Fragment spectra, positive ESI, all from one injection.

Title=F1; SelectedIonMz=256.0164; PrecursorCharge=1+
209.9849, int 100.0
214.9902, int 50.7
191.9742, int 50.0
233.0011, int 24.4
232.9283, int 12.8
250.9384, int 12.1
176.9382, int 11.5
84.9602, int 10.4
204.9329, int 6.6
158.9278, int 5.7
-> Likely inorganic or metal-containing ion. Confidence 0.80. Elutes at 15.8 min.

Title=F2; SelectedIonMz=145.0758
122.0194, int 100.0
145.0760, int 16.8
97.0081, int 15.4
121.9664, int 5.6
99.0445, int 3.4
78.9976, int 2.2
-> Tentative composition C9H9N2+. Possibly formed in the source. Much of the strong signal is not assigned to this ion. Elutes at 15.8 min.

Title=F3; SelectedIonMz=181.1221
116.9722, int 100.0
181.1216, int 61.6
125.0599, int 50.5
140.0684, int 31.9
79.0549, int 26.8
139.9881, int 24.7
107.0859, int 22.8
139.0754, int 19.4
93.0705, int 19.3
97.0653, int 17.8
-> Ion C11H17O2+, likely [M+H]+ of C11H16O2; structure open. Confidence 0.90. Elutes at 15.9 min.
Fragment ions: m/z 79.0549 C6H7+; m/z 93.0705 C7H9+; m/z 97.0653 C6H9O+; m/z 107.0859 C8H11+; m/z 125.0599 C7H9O2+; m/z 139.0754 C8H11O2+; m/z 181.1216 C11H17O2+ (precursor)

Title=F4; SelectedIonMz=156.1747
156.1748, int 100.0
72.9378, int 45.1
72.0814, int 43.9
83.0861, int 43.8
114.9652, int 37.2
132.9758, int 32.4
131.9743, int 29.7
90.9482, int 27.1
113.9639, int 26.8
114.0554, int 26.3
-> Composition C10H22N+; not identified further. Elutes at 15.9 min.

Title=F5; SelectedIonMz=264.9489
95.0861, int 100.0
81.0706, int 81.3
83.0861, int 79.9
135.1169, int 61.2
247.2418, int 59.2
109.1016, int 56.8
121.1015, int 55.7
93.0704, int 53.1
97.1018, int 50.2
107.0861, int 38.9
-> Formula: undetermined. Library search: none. Elutes at 15.9 min.

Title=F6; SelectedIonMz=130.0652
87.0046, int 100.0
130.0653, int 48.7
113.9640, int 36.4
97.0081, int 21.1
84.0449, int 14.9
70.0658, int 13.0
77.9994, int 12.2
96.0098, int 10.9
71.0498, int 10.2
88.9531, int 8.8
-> Tentative composition C9H8N+. The call may need more than this one scan. Much of the strong signal is not assigned to this ion. Elutes at 15.9 min.

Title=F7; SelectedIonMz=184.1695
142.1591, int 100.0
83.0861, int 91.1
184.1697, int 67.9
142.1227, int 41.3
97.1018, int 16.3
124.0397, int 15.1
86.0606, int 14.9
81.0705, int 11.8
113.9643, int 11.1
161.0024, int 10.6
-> Ion C11H22NO+, likely [M+H]+ of C11H21NO; structure open. Confidence 0.87. Elutes at 15.9 min.
Fragment ions: m/z 81.0705 C6H9+; m/z 83.0861 C6H11+; m/z 86.0606 C4H8NO+; m/z 97.1018 C7H13+; m/z 142.1227 C8H16NO+; m/z 142.1591 C9H20N+; m/z 184.1697 C11H22NO+ (precursor)
Structure candidates for C11H21NO [M+H]+, most likely first: N-non-8-enylacetamide, C=CCCCCCCCNC(C)=O (0.18); not listed (0.82)

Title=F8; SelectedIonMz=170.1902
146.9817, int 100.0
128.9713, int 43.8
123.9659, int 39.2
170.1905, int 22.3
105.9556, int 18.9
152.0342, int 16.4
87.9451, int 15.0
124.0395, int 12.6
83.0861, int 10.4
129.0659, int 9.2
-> Tentative composition C11H24N+. Much of the strong signal is not assigned to this ion. Elutes at 15.9 min.

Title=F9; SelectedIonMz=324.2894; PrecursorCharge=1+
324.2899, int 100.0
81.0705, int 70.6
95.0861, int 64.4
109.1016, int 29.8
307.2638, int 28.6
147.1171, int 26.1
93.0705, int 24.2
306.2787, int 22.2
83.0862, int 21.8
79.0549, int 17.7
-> Ion C20H38NO2+, likely [M+H]+ of C20H37NO2; structure open. Confidence 0.95. Elutes at 15.9 min.
Fragment ions: m/z 79.0549 C6H7+; m/z 81.0705 C6H9+; m/z 83.0862 C6H11+; m/z 93.0705 C7H9+; m/z 95.0861 C7H11+; m/z 109.1016 C8H13+; m/z 147.1171 C11H15+; m/z 306.2787 C20H36NO+; m/z 307.2638 C20H35O2+; m/z 324.2899 C20H38NO2+ (precursor)

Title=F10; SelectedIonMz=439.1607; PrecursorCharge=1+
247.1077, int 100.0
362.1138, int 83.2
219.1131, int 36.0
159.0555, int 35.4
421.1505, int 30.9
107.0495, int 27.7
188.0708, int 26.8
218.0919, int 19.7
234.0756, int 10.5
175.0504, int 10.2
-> [M+H]+ of C22H22N4O6; a weak lead is O-thaxtomin A, CN1C(=O)C(O)(Cc2ccccc2O)N(C)C(=O)C1Cc1c[nH]c2cccc([N+](=O)[O-])c12 or something close to it. Likely class: Carboxylic acids and derivatives. Confidence 0.51. Elutes at 16.0 min.
Fragment ions: m/z 107.0495 C7H7O+; m/z 159.0555 C9H7N2O+; m/z 175.0504 C9H7N2O2+; m/z 188.0708 C11H10NO2+; m/z 218.0919 C11H12N3O2+; m/z 219.1131 C12H15N2O2+; m/z 234.0756 C12H12NO4+; m/z 247.1077 C13H15N2O3+; m/z 362.1138 C20H16N3O4+; m/z 421.1505 C22H21N4O5+

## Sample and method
Organism or sample type: Streptomyces scabies
Instrument: Q Exactive
Study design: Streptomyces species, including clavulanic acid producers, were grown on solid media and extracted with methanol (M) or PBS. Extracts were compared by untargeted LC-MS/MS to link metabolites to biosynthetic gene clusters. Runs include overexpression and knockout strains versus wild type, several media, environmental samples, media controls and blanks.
Genotype: knockout
Medium: OBA
Extract: methanol
Study: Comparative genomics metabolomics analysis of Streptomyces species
